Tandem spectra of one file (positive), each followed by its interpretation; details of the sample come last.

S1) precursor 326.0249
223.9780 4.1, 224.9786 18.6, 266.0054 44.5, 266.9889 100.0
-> Neutral losses: C2H4O2 to 266.0054. Formula candidates: C12H12N3O4S2+ (83% of fragment height). The first would be C12H11N3O4S2 as [M+H]+. Under C12H12N3O4S2+: assigned ions: 266.9889 C10H7N2O3S2+, 266.0054 C10H8N3O2S2+, 224.9786 C8H5N2O2S2+. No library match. Observed at 86.0 min.

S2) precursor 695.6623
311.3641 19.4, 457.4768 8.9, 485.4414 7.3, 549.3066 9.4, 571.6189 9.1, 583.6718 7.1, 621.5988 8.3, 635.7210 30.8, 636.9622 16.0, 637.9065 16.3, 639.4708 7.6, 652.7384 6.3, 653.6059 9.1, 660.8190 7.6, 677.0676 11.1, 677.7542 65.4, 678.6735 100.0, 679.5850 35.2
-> Likely inorganic or metal-containing ion. Observed at 70.0 min.

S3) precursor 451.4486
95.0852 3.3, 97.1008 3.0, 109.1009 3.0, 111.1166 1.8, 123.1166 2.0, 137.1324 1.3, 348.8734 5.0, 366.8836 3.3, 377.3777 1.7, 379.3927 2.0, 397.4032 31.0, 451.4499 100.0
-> Best ion formula, uncertain: C30H59O2+. Observed at 68.8 min.
Peak formulas, by exact mass: 451.4499 C30H59O2+ (precursor) | 397.4032 C26H53O2+ (loss of C4H6) | 379.3927 C26H51O+ (loss of C4H8O) | 377.3777 C26H49O+ (loss of C4H10O) | 137.1324 C10H17+ | 123.1166 C9H15+ | 111.1166 C8H15+ | 109.1009 C8H13+ | 97.1008 C7H13+ | 95.0852 C7H11+

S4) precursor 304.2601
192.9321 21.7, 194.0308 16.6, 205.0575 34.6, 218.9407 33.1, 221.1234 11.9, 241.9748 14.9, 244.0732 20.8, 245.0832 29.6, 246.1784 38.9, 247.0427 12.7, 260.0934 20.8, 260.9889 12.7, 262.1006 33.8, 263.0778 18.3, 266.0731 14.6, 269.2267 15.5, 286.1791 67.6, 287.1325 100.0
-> Best ion formula, uncertain: C18H35NNaO+. Another ion of the same compound would help confirm this. Some main peaks are unassigned, so the spectrum may be mixed. Observed at 84.3 min.

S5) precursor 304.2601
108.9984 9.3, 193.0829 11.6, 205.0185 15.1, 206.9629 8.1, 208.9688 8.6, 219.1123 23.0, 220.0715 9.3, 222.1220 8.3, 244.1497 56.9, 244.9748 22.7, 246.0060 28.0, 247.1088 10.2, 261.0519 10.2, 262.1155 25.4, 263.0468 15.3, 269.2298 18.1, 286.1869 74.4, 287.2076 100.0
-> Best ion formula, uncertain: C18H35NNaO+. Another ion of the same compound would help confirm this. Some main peaks are unassigned, so the spectrum may be mixed. Observed at 82.5 min.

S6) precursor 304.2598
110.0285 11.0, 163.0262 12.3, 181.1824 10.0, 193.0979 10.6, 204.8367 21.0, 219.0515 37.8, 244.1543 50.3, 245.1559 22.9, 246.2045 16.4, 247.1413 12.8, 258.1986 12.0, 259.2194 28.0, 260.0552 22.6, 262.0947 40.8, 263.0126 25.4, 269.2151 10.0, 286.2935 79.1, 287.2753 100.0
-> Best ion formula, uncertain: C18H35NNaO+. Another ion of the same compound would help confirm this. Some main peaks are unassigned, so the spectrum may be mixed. Observed at 81.3 min.

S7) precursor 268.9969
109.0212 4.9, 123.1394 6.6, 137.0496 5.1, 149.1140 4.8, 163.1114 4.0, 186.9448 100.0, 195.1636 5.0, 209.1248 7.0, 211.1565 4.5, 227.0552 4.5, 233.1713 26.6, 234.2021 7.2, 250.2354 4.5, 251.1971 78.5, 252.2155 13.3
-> Probably not a sample metabolite as such: salt cluster ion, C6H9O6Na4+. A better scan would help confirm this. Observed at 81.7 min.

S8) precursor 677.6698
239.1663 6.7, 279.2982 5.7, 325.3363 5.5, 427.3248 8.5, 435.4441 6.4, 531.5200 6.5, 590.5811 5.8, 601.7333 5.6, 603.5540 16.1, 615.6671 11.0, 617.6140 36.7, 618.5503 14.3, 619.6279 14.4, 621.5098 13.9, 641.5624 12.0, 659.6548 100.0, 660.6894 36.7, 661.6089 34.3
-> Likely inorganic or metal-containing ion. Observed at 75.0 min.

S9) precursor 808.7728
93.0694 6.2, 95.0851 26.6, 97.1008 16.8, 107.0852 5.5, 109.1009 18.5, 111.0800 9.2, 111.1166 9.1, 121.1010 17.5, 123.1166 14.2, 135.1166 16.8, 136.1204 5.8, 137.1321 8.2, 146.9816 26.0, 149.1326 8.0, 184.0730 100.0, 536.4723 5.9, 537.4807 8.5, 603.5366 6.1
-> Fragments with one fitting formula: 149.1326 C11H17+, 137.1321 C10H17+, 135.1166 C10H15+, 123.1166 C9H15+, 121.1010 C9H13+, 111.1166 C8H15+, 111.0800 C7H11O+, 109.1009 C8H13+, 107.0852 C8H11+, 97.1008 C7H13+, 95.0851 C7H11+, 93.0694 C7H9+. No formula scored well. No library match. Observed at 69.6 min.

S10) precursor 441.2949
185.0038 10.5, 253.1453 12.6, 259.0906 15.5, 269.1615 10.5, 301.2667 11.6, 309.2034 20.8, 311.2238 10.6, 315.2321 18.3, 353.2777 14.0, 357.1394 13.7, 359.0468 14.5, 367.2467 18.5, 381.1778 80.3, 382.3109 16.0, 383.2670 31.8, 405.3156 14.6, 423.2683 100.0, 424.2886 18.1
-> Ion formula C26H42NaO4+; adduct and structure open. Another ion of the same compound would help confirm this. Observed at 78.5 min.

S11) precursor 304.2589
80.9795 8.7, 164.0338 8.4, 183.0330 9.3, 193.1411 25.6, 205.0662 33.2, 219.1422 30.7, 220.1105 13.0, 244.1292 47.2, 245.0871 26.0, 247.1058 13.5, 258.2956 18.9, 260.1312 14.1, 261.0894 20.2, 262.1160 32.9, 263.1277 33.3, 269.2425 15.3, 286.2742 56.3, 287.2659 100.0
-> Ion formula C18H35NNaO+; adduct and structure open. Another ion of the same compound would help confirm this. Some main peaks are unassigned, so the spectrum may be mixed. Observed at 77.7 min.

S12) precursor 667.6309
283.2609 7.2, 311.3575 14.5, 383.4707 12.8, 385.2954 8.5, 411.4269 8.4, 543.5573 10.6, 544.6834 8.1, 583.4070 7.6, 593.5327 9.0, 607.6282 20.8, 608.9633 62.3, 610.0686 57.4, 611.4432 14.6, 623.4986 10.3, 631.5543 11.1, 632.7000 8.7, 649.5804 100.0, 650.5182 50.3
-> Best ion formula, uncertain: C41H83N2O4+. Another ion of the same compound would help confirm this. Observed at 68.9 min.

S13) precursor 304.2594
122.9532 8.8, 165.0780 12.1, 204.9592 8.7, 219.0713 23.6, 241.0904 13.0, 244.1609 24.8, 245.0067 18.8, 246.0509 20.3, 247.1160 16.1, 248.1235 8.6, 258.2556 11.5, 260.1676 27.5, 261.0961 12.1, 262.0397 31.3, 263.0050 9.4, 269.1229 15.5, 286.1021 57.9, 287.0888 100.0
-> Ion formula C18H35NNaO+; adduct and structure open. Another ion of the same compound would help confirm this. Some main peaks are unassigned, so the spectrum may be mixed. Observed at 85.7 min.

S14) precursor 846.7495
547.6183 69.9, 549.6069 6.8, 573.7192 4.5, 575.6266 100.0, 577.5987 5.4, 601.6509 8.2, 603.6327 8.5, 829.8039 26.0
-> Best ion formula, uncertain: C53H100NO6+. A better scan would help confirm this. Observed at 69.7 min.

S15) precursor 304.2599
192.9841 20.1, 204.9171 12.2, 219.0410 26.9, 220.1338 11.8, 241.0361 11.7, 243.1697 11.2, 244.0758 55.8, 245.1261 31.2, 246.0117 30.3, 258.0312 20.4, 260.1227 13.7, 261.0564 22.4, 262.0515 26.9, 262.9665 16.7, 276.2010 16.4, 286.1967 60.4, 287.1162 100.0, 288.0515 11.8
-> Ion formula C18H35NNaO+; adduct and structure open. Another ion of the same compound would help confirm this. Some main peaks are unassigned, so the spectrum may be mixed. Observed at 80.0 min.

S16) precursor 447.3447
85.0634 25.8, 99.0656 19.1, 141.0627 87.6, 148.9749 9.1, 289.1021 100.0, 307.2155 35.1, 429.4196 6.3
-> Best ion formula, uncertain: C28H47O4+. A better scan would help confirm this. Some main peaks are unassigned, so the spectrum may be mixed. Observed at 79.7 min.

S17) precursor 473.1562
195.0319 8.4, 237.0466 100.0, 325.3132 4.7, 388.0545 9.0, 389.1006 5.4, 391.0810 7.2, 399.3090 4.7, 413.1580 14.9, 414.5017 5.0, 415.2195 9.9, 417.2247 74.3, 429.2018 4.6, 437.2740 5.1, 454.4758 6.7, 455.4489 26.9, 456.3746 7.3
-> Best ion formula, uncertain: C23H26ClN4O5+. Observed at 86.2 min.

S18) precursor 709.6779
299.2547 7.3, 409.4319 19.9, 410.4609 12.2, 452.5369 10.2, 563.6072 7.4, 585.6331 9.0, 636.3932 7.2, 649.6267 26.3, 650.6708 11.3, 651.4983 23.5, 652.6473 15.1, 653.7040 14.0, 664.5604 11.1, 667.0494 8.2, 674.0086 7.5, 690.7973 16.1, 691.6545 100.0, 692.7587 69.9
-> Best ion formula, uncertain: C44H89N2O4+. Another ion of the same compound would help confirm this. Observed at 70.4 min.

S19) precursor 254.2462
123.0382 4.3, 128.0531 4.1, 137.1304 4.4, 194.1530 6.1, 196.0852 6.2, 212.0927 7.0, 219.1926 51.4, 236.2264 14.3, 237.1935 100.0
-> Ion formula C16H32NO+; adduct and structure open. A better scan would help confirm this. Some main peaks are unassigned, so the spectrum may be mixed. Observed at 88.4 min.

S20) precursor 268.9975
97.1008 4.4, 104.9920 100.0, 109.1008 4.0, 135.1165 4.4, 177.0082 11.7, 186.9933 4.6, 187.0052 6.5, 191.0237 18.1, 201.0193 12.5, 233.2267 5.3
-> Probably not a sample metabolite as such: salt cluster ion, C6H9O6Na4+. A better scan would help confirm this. Observed at 80.2 min.

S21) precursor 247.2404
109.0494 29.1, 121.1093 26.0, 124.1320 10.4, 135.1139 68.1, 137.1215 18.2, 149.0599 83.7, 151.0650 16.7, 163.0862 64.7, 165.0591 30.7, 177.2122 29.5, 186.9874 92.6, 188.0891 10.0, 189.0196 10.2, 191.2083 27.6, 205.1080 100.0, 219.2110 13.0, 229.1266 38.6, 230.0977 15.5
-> Ion formula C18H31+; adduct and structure open. A better scan would help confirm this. Some main peaks are unassigned, so the spectrum may be mixed. Observed at 82.3 min.

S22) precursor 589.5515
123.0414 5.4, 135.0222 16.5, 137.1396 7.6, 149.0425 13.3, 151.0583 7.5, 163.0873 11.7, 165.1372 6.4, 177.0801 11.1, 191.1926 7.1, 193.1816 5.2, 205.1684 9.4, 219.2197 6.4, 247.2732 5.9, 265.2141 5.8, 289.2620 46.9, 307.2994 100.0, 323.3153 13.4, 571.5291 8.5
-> Best ion formula, uncertain: C39H73O3+. Observed at 72.4 min.

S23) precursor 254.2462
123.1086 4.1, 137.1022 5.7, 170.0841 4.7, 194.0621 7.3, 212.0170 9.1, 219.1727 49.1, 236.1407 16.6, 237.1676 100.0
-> Ion formula C16H32NO+; adduct and structure open. A better scan would help confirm this. Some main peaks are unassigned, so the spectrum may be mixed. Observed at 83.4 min.

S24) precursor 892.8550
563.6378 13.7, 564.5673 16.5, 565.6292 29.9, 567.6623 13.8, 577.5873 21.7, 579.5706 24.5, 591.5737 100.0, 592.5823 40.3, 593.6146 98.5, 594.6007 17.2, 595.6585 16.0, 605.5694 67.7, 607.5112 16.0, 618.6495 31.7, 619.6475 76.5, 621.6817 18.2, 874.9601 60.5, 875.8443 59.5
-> Best ion formula, uncertain: C57H112NO5+. What was isolated is the M+2 isotope of that ion. Observed at 73.2 min.

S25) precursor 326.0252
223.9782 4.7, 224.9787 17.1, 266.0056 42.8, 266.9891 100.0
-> Neutral losses: C2H4O2 to 266.0056. Formula candidates: C14H7F3NO5+ (88% of fragment height). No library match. Observed at 87.3 min.

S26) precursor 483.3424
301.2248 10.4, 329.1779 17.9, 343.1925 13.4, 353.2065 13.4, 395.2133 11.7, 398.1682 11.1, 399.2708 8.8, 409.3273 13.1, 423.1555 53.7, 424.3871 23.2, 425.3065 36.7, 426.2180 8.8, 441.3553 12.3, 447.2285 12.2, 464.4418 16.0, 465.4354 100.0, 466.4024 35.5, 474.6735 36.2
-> Best ion formula, uncertain: C29H48NaO4+. Another ion of the same compound would help confirm this. Observed at 77.0 min.

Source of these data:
Species: Homo sapiens
Mass spectrometer: LTQ Orbitrap Velos
Study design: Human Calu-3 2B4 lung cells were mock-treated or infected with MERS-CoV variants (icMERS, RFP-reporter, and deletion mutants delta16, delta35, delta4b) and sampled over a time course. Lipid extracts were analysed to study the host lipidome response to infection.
Run details: treatment: MERS-CoV expressing RFP infection; time: 7 hours; method: lipidomics, positive mode; material: Calu-3 2B4 cells
Title: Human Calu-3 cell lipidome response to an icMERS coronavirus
